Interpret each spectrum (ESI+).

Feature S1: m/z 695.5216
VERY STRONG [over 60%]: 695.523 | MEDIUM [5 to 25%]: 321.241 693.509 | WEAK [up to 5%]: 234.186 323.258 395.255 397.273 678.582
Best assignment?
Ion formula probably C42H72NaO6+. RT = 9.4 min

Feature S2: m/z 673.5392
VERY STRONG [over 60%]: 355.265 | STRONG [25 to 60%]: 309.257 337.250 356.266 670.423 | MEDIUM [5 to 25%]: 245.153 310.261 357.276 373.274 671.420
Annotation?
Ion formula probably C42H73O6+. This scan alone may not settle the call. RT = 9.2 min

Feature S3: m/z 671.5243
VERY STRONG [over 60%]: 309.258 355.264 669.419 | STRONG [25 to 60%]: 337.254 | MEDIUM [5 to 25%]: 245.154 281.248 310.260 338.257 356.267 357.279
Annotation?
Ion C42H71O6+, likely [M+H]+ of C42H70O6; structure open. This scan alone may not settle the call. Estimated probability 0.85. RT = 9.3 min.
Peaks:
  m/z 245.154 C16H21O2+
  m/z 281.248 C18H33O2+
  m/z 309.258 C23H33+
  m/z 337.254 C24H33O+
  m/z 355.264 C24H35O2+
  m/z 357.279 C24H37O2+

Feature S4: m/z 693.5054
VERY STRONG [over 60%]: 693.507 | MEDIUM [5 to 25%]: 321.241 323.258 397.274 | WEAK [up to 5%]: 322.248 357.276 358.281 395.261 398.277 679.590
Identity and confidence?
Ion C42H70NaO6+, likely [M+Na]+ of C42H70O6; structure open. This ion alone may not settle the call. Estimated probability 0.81. RT = 9.4 min.
Peaks:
  m/z 321.241 C18H34NaO3+
  m/z 357.276 C22H38NaO2+
  m/z 395.261 C26H35O3+
  m/z 693.507 C42H70NaO6+ (precursor)

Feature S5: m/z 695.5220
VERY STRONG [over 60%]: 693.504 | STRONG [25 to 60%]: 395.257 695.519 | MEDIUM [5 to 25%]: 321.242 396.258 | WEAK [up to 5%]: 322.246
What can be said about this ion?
Ion formula probably C42H72NaO6+. This scan alone may not settle the call. RT = 9.3 min

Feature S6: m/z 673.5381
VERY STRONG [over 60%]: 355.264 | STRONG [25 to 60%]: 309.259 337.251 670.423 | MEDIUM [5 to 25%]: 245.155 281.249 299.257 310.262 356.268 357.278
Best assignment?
Ion formula probably C42H73O6+. Estimated probability 0.69. RT = 9.4 min.
Peaks:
  m/z 245.155 C16H21O2+
  m/z 281.249 C18H33O2+
  m/z 309.259 C23H33+
  m/z 355.264 C24H35O2+

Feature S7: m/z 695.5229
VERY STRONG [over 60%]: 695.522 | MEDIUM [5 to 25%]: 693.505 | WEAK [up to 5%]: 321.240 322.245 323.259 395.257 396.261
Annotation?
Ion formula probably C42H72NaO6+. This scan alone may not settle the call. RT = 9.3 min

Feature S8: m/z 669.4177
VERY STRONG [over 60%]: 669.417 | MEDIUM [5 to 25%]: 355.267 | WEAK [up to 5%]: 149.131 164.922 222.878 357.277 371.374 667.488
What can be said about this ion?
Ion formula probably C34H62NaO11+. This ion alone may not settle the call. RT = 9.1 min

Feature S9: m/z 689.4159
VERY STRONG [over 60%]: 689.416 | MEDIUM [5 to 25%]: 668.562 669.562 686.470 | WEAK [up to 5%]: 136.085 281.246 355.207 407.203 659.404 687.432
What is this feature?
Ion formula probably C37H63NaO8P+. RT = 8.8 min

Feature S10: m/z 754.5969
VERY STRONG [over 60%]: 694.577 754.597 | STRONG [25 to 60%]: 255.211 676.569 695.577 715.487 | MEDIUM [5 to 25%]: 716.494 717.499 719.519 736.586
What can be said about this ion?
Losses from the precursor: H2O to 736.586, C2H4O2 to 694.577. No formula scored well. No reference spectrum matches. RT = 9.4 min

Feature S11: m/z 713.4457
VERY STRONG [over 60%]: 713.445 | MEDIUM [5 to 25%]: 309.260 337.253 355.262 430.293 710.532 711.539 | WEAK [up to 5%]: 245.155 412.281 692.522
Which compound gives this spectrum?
Ion C36H66NaO12+, likely [M+Na]+ of C36H66O12; structure open. This ion alone may not settle the call. Estimated probability 0.91. RT = 10.0 min.
Peaks:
  m/z 245.155 C16H21O2+
  m/z 309.260 C23H33+
  m/z 355.262 C22H36NaO2+
  m/z 713.445 C36H66NaO12+ (precursor)

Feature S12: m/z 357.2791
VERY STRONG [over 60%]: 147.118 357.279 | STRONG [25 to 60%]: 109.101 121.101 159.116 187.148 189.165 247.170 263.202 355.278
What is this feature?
Ion formula probably C24H37O2+. Estimated probability 0.88. RT = 10.1 min.
Peaks:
  m/z 109.101 C8H13+
  m/z 121.101 C9H13+
  m/z 147.118 C11H15+
  m/z 187.148 C14H19+ (C10H18O2 lost)
  m/z 189.165 C14H21+ (C10H16O2 lost)
  m/z 247.170 C16H23O2+ (C8H14 lost)
  m/z 263.202 C17H27O2+ (C7H10 lost)
  m/z 357.279 C24H37O2+ (precursor)

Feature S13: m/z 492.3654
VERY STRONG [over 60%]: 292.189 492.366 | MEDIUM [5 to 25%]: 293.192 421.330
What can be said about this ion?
Ion C27H51NNaO5+, likely [M+Na]+ of C27H51NO5; structure open. Estimated probability 0.79. RT = 8.5 min.
Peaks:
  m/z 292.189 C15H27NNaO3+
  m/z 421.330 C24H46NaO4+ (C3H5NO lost)
  m/z 492.366 C27H51NNaO5+ (precursor)

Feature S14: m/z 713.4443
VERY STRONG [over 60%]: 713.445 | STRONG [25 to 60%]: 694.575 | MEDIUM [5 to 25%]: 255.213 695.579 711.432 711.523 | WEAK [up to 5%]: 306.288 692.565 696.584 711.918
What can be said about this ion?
Ion formula probably C36H66NaO12+. This ion alone may not settle the call. RT = 8.6 min

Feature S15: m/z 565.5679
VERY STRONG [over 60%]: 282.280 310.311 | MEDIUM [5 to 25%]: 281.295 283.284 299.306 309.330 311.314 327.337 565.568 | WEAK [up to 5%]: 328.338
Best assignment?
Likely N-[2-(hexadecanoylamino)ethyl]octadecanamide, CCCCCCCCCCCCCCCCCC(=O)NCCNC(=O)CCCCCCCCCCCCCCC or a close isomer (C36H72N2O2, [M+H]+). Estimated probability 0.73. RT = 9.5 min.
Peaks:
  m/z 282.280 C18H36NO+
  m/z 299.306 C18H39N2O+
  m/z 310.311 C20H40NO+
  m/z 327.337 C20H43N2O+
  m/z 565.568 C36H73N2O2+ (precursor)
Structure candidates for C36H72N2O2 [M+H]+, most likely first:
  N-[2-(hexadecanoylamino)ethyl]octadecanamide, CCCCCCCCCCCCCCCCCC(=O)NCCNC(=O)CCCCCCCCCCCCCCC (0.73)
  something else (0.27)

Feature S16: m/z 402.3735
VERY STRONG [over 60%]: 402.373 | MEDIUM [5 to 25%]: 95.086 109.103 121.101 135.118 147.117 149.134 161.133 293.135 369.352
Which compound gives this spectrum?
Ion C27H48NO+, likely [M+H]+ of C27H47NO; structure open. Estimated probability 0.80. RT = 10.1 min.
Peaks:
  m/z 95.086 C7H11+
  m/z 135.118 C10H15+
  m/z 147.117 C11H15+
  m/z 161.133 C12H17+
  m/z 402.373 C27H48NO+ (precursor)
Structure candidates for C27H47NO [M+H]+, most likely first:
  CC(C)CCCC(C)C1CCC2C3CC=C4CC(NO)CCC4(C)C3CCC12C (0.28)
  CNC(C)CCCC(C)C1CCC2C3CC=C4CC(O)CCC4(C)C3CCC12C (0.06)
  CC(C)CCCC(C)C1CCC2C3CC=C4CC(ON)CCC4(C)C3CCC12C (0.05)
  CC(C)CCCC(C)C1CCC2C3CC(=NO)C4CCCCC4(C)C3CCC12C (0.04)
  something else (0.57)

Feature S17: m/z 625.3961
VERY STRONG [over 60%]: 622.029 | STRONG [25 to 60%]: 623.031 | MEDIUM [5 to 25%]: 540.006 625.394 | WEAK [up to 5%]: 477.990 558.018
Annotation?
Ion formula probably C34H57O10+. This spectrum alone may not be enough to confirm it. Some main peaks are unassigned, so the spectrum may be mixed. RT = 9.6 min

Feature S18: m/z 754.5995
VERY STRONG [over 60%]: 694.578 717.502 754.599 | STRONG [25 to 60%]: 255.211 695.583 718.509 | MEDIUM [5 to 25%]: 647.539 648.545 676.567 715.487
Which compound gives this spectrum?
Losses from the precursor: C2H4O2 to 694.578. No formula scored well. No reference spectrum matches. RT = 9.3 min

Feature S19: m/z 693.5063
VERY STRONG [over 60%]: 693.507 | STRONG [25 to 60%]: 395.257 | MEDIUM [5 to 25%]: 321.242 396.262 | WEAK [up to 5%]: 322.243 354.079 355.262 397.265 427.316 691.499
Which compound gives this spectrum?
Ion formula probably C42H70NaO6+. Estimated probability 0.65. RT = 9.3 min.
Peaks:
  m/z 355.262 C22H36NaO2+
  m/z 395.257 C24H36NaO3+
  m/z 693.507 C42H70NaO6+ (precursor)

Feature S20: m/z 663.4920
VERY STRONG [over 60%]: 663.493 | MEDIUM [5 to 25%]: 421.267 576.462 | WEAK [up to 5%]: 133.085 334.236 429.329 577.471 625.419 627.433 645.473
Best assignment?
Tentatively Topostin D (D640), CCCCCCCCCCCCCC(CC(=O)NCC(=O)NC(CO)C(=O)O)OC(=O)CCCCCCCCCCCC(C)C or a related isomer (C36H68N2O7, [M+Na]+). Class: Carboxylic acids and derivatives. Estimated probability 0.52. RT = 9.8 min.
Peaks:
  m/z 334.236 C18H33NNaO3+
  m/z 421.267 C21H38N2NaO5+
  m/z 663.493 C36H68N2NaO7+ (precursor)
Structure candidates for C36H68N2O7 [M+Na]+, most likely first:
  CC(C)CCCCCCCCCCCC(=O)OC(CCCCCCCCCCC(C)C)CC(=O)NCC(=O)NC(CO)C(=O)O (0.30)
  Topostin D (D640), CCCCCCCCCCCCCC(CC(=O)NCC(=O)NC(CO)C(=O)O)OC(=O)CCCCCCCCCCCC(C)C (0.11)
  NAGlySer 15:0/16:0, CCCCCCCCCCCCCCC(=O)OC(CCCCCCCC)CCCCCCC(=O)NCC(=O)NC(CO)C(=O)O (0.04)
  CC(C)CCCCCCCCCCCC(CC(=O)NCC(=O)NC(CO)C(=O)O)OC(=O)CCCCCCCCCCC(C)C (in silico) (0.03)
  something else (0.52)

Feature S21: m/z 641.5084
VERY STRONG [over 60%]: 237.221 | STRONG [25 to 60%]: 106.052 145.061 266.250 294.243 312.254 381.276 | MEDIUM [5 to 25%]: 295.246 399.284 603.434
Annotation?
Ion formula probably C36H69N2O7+. This scan alone may not settle the call. RT = 9.8 min

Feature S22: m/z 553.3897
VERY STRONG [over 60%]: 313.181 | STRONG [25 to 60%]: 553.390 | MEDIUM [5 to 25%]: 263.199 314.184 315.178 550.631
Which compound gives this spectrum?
Ion C30H58NaO5S+, likely [M+Na]+ of C30H58O5S; structure open. Estimated probability 0.71. RT = 9.8 min.
Peaks:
  m/z 263.199 C15H28NaO2+
  m/z 313.181 C15H30NaO3S+
  m/z 553.390 C30H58NaO5S+ (precursor)
Structure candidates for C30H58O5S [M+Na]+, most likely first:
  Didodecyl 3,3'-sulphinylbispropionate, CCCCCCCCCCCCOC(=O)CC[S+]([O-])CCC(=O)OCCCCCCCCCCCC (0.37)
  something else (0.63)

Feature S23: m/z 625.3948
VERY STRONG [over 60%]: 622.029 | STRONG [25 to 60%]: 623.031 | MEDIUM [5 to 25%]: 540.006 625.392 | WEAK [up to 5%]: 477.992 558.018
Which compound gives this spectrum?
Ion formula probably C34H57O10+. This spectrum alone may not be enough to confirm it. Some main peaks are unassigned, so the spectrum may be mixed. RT = 8.6 min

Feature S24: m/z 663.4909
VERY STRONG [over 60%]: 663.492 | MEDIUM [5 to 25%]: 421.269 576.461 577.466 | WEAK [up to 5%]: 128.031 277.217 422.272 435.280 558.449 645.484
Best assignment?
Tentatively Topostin D (D640), CCCCCCCCCCCCCC(CC(=O)NCC(=O)NC(CO)C(=O)O)OC(=O)CCCCCCCCCCCC(C)C or a related isomer (C36H68N2O7, [M+Na]+). Class: Carboxylic acids and derivatives. Estimated probability 0.52. RT = 9.9 min.
Peaks:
  m/z 128.031 C3H7NNaO3+
  m/z 277.217 C18H29O2+
  m/z 421.269 C21H38N2NaO5+
  m/z 558.449 C33H61NNaO4+ (C3H7NO3 lost)
  m/z 576.461 C33H63NNaO5+ (C3H5NO2 lost)
  m/z 645.484 C36H66N2NaO6+ (H2O lost)
  m/z 663.492 C36H68N2NaO7+ (precursor)
Structure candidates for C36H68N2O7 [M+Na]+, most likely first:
  CC(C)CCCCCCCCCCCC(=O)OC(CCCCCCCCCCC(C)C)CC(=O)NCC(=O)NC(CO)C(=O)O (0.30)
  Topostin D (D640), CCCCCCCCCCCCCC(CC(=O)NCC(=O)NC(CO)C(=O)O)OC(=O)CCCCCCCCCCCC(C)C (0.11)
  NAGlySer 15:0/16:0, CCCCCCCCCCCCCCC(=O)OC(CCCCCCCC)CCCCCCC(=O)NCC(=O)NC(CO)C(=O)O (0.04)
  CC(C)CCCCCCCCCCCC(CC(=O)NCC(=O)NC(CO)C(=O)O)OC(=O)CCCCCCCCCCC(C)C (in silico) (0.03)
  something else (0.52)

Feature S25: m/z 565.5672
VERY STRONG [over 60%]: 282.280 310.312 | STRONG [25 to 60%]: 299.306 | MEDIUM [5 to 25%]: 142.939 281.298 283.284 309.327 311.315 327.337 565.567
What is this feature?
Likely N-[2-(hexadecanoylamino)ethyl]octadecanamide, CCCCCCCCCCCCCCCCCC(=O)NCCNC(=O)CCCCCCCCCCCCCCC or a close isomer (C36H72N2O2, [M+H]+). Class: Fatty Acyls. Estimated probability 0.73. RT = 9.4 min.
Peaks:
  m/z 282.280 C18H36NO+
  m/z 299.306 C18H39N2O+
  m/z 309.327 C20H41N2+
  m/z 310.312 C20H40NO+
  m/z 327.337 C20H43N2O+
  m/z 565.567 C36H73N2O2+ (precursor)
Structure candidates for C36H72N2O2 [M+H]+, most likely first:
  N-[2-(hexadecanoylamino)ethyl]octadecanamide, CCCCCCCCCCCCCCCCCC(=O)NCCNC(=O)CCCCCCCCCCCCCCC (0.73)
  something else (0.27)

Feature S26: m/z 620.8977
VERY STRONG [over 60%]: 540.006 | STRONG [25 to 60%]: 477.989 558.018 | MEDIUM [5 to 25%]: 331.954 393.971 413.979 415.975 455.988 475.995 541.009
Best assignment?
Reads as inorganic or metal-containing ion. Estimated probability 0.80. RT = 8.9 min

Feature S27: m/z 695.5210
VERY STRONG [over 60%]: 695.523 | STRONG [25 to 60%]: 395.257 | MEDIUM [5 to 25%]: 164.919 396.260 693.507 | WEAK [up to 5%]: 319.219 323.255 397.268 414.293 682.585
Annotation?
Ion formula probably C42H72NaO6+. This scan alone may not settle the call. Estimated probability 0.79. RT = 9.3 min.
Peaks:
  m/z 395.257 C24H36NaO3+
  m/z 695.523 C42H72NaO6+ (precursor)

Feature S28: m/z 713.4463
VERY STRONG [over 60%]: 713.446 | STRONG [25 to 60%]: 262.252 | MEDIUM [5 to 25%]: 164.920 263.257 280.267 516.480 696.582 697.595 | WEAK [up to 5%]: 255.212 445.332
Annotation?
Ion formula probably C36H66NaO12+. This ion alone may not settle the call. RT = 9.2 min

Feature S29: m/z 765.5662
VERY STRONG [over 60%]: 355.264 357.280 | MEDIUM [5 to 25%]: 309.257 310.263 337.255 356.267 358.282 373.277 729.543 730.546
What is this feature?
Ion formula probably C48H77O7+. Estimated probability 0.51. RT = 8.5 min.
Peaks:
  m/z 309.257 C23H33+
  m/z 337.255 C24H33O+
  m/z 355.264 C24H35O2+
  m/z 357.280 C24H37O2+
Structure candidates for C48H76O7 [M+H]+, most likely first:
  CC(CCC(=O)OC1CCC2(C)C(CCC3C2CC(O)C2(C)C(C(C)CCC(=O)O)CCC32)C1)C1CCC2C3CCC4CC(O)CCC4(C)C3CC(=O)C12C (0.28)
  something else (0.72)

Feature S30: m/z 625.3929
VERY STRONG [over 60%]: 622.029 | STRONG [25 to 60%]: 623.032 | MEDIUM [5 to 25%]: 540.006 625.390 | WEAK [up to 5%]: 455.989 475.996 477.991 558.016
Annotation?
Ion formula probably C34H57O10+. This spectrum alone may not be enough to confirm it. Some main peaks are unassigned, so the spectrum may be mixed. RT = 9.1 min

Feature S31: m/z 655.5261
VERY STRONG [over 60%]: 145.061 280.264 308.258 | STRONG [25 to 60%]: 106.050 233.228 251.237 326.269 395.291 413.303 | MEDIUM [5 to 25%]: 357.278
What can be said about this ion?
Ion C37H71N2O7+, likely [M+H]+ of C37H70N2O7; structure open. Class: Carboxylic acids and derivatives. Estimated probability 0.99. RT = 10.0 min.
Peaks:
  m/z 106.050 C3H8NO3+
  m/z 145.061 C5H9N2O3+
  m/z 233.228 C17H29+
  m/z 251.237 C17H31O+
  m/z 280.264 C18H34NO+
  m/z 326.269 C19H36NO3+
  m/z 357.278 C24H37O2+
  m/z 395.291 C22H39N2O4+
  m/z 413.303 C22H41N2O5+
Structure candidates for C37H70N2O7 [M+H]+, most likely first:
  CC(C)CCCCCCCCCCCC(=O)OC(CCCCCCCCCCCC(C)C)CC(=O)NCC(=O)NC(CO)C(=O)O (0.49)
  NAGlySer 15:0/17:0, CCCCCCCCCCCCCCC(=O)OC(CCCCCCCC)CCCCCCCC(=O)NCC(=O)NC(CO)C(=O)O (0.05)
  something else (0.46)

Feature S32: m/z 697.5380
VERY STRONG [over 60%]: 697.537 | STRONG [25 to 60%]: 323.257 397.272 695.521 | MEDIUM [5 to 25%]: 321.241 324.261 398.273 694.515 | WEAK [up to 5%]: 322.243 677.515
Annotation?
Ion C42H74NaO6+, likely [M+Na]+ of C42H74O6; structure open. Estimated probability 0.77. RT = 9.4 min.
Peaks:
  m/z 321.241 C18H34NaO3+
  m/z 323.257 C18H36NaO3+
  m/z 397.272 C24H38NaO3+
  m/z 697.537 C42H74NaO6+ (precursor)
Structure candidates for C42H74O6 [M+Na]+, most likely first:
  CCCCCCC(O)CCCCCCCCCCC(=O)OC1CCC2(C)C(CCC3C2CC(O)C2(C)C(C(C)CCC(=O)O)CCC32)C1 (in silico) (0.14)
  CCCCCCC(O)CCCCCCCCCCC(=O)OC1CCC2(C)C(C1)CC(O)C1C2CCC2(C)C(C(C)CCC(=O)O)CCC12 (in silico) (0.04)
  something else (0.82)

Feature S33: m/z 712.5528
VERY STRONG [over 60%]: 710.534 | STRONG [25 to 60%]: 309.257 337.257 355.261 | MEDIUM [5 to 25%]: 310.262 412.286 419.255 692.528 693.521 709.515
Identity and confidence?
Ion formula probably C44H74NO6+. This scan alone may not settle the call. RT = 10.0 min

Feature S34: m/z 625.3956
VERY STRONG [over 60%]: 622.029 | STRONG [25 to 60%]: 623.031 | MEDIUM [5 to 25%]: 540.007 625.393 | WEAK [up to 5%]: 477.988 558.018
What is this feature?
Ion formula probably C32H58NaO10+. This ion alone may not settle the call. Some main peaks are unassigned, so the spectrum may be mixed. RT = 9.2 min

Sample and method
Organism: Homo sapiens
Acquired on: maXis
Preparation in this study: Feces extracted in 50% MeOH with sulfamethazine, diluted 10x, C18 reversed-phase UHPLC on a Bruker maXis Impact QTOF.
Material: feces
Method: C18 RP-UHPLC, Bruker maXis Impact
Treatment: with buffer
Clinical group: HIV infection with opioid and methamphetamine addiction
Extract: 50% methanol
Data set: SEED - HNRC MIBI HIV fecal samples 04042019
Tags: CMI, SEED, HIV, fecal, Human
